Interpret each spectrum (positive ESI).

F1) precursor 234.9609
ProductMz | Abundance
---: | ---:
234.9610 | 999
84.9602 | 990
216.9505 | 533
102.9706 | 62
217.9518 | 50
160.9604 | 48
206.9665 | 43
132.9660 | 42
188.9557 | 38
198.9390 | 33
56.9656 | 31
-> Likely inorganic or metal-containing ion. Confidence 0.80. Eluted at 35 s.

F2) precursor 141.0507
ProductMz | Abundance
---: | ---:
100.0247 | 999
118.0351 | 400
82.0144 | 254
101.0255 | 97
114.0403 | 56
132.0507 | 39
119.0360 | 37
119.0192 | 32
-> Reads as magnesium adduct ion (MgC4H9N2O2+). Confidence 0.66. Eluted at 35 s.

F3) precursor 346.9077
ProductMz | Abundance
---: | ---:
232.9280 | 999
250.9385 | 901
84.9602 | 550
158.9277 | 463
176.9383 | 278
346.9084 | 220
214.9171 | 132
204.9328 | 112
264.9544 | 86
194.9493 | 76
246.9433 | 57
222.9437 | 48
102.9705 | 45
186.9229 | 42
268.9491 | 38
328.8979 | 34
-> Likely inorganic or metal-containing ion. Confidence 0.80. Eluted at 37 s.

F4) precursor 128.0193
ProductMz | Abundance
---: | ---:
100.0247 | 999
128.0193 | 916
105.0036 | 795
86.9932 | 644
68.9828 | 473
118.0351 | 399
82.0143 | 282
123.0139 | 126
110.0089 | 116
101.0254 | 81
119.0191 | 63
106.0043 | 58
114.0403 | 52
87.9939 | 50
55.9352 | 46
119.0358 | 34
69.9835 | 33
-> Reads as magnesium adduct ion (MgC3H6NO3+). Confidence 0.73. Eluted at 32 s.

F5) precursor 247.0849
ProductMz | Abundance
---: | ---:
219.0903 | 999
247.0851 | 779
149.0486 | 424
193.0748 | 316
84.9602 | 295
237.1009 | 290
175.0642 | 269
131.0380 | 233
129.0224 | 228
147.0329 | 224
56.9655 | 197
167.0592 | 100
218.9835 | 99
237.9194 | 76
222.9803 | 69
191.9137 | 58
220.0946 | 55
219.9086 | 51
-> Reads as calcium adduct ion (CaC9H19O5+). Confidence 0.96. Eluted at 37 s.

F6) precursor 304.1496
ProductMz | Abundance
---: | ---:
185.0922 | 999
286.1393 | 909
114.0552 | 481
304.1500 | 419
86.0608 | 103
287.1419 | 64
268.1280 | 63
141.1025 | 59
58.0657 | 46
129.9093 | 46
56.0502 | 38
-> [M+H]+ of C12H21N3O6, probably Nicotianamine, NC(CCNC(CCN1CCC1C(=O)O)C(=O)O)C(=O)O. Likely class: Carboxylic acids and derivatives. Confidence 0.74. Eluted at 49 s.
Annotated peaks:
304.1500 = precursor
185.0922 = C8H13N2O3+
141.1025 = C7H13N2O+
114.0552 = C5H8NO2+
86.0608 = C4H8NO+
58.0657 = C3H8N+
Possible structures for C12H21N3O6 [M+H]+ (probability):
Nicotianamine, NC(CCNC(CCN1CCC1C(=O)O)C(=O)O)C(=O)O (0.74)
other (0.26)

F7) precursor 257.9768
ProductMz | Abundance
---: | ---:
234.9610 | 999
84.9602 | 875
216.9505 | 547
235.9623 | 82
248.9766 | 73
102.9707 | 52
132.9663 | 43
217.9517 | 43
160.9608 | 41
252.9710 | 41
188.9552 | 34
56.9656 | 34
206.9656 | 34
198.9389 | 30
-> Likely inorganic or metal-containing ion. Confidence 0.80. Eluted at 35 s.

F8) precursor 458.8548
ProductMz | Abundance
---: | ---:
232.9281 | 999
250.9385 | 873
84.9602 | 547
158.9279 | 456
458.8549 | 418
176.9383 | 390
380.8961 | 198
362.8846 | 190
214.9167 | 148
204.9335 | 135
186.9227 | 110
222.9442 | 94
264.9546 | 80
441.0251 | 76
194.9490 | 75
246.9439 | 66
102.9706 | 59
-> Likely inorganic or metal-containing ion. Confidence 0.80. Eluted at 39 s.

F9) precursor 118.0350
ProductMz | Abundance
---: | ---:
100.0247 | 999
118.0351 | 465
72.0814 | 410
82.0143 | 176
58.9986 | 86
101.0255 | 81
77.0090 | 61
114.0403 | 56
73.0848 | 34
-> Reads as magnesium adduct ion (MgC2H8NO3+). Confidence 0.90. Eluted at 41 s.

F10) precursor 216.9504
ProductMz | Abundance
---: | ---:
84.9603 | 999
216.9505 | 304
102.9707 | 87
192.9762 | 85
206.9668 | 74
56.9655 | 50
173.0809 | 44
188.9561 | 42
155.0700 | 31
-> Likely inorganic or metal-containing ion. Confidence 0.80. Eluted at 34 s.

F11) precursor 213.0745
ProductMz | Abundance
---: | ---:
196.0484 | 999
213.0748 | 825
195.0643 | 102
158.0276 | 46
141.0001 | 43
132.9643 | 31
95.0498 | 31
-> [M+K]+ of C6H14N4O2; best candidate, uncertain: Arginine, NC(N)=NCCCC(N)C(=O)O. Likely class: Carboxylic acids and derivatives. This ion alone may not settle the call. Confidence 0.64. Eluted at 41 s.
Annotated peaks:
213.0748 = precursor
196.0484 = C6H11KN3O2+
195.0643 = C6H12KN4O+

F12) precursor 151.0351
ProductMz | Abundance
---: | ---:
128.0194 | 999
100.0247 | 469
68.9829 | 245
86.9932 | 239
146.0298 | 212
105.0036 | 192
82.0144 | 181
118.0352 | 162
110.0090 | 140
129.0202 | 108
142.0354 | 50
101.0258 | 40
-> Reads as magnesium adduct ion (MgC5H7N2O2+). Confidence 0.79. Eluted at 33 s.

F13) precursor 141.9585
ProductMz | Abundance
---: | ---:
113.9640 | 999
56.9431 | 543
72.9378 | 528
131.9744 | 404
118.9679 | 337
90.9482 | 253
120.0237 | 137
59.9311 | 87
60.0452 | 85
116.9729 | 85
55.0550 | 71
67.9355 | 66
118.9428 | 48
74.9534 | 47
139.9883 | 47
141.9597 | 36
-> Likely inorganic or metal-containing ion. Confidence 0.80. Eluted at 30 s.

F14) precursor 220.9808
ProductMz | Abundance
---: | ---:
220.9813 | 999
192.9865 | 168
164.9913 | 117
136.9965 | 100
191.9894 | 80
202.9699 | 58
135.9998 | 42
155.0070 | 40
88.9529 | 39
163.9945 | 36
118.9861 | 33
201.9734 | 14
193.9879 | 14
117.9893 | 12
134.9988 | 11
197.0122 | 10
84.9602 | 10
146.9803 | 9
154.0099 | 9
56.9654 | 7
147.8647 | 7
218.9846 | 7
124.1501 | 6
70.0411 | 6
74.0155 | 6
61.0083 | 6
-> Neutral losses: H2O to 202.9699, CO to 192.9865. Eluted at 35 s.

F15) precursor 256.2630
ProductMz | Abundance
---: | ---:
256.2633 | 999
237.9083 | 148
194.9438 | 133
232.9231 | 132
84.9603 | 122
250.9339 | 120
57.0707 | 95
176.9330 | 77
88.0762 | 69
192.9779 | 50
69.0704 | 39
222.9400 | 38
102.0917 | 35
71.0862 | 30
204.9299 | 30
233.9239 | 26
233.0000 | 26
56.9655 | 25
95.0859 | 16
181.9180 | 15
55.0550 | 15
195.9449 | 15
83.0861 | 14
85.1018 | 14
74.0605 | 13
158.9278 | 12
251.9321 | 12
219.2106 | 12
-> Ion formula probably C16H34NO+. Eluted at 32 s.

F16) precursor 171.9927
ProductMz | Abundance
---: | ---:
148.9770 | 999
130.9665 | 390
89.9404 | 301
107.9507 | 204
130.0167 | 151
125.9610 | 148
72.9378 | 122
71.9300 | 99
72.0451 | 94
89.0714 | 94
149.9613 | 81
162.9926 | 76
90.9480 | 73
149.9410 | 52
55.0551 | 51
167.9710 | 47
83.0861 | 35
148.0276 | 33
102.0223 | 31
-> Likely inorganic or metal-containing ion. Confidence 0.80. Eluted at 32 s.

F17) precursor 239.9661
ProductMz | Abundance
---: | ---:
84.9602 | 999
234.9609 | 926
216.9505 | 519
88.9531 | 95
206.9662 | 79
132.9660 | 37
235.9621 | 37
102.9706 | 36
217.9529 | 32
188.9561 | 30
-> Likely inorganic or metal-containing ion. Confidence 0.80. Eluted at 39 s.

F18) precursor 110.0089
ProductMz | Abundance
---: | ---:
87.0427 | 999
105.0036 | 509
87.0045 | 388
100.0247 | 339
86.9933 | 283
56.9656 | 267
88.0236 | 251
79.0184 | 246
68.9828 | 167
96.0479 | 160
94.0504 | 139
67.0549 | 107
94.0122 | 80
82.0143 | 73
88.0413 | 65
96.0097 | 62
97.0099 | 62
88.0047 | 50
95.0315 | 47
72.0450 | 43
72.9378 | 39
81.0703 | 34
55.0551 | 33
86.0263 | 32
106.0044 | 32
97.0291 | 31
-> Reads as magnesium adduct ion (MgC3H4NO2+). This scan alone may not settle the call. Confidence 0.95. Eluted at 32 s.

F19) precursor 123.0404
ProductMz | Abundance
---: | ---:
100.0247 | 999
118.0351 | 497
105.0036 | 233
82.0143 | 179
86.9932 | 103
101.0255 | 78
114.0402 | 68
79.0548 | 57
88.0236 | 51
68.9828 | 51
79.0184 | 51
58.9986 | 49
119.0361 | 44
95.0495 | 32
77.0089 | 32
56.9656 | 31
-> Reads as magnesium adduct ion (MgC4H7N2O+). Confidence 0.89. Eluted at 32 s.

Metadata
Run type: pooled QC
Project: MetaboLights MTBLS1550 - GNPS Metabolomics analysis identifies metabolites associated with systemic acquired resistance in Arabidopsis
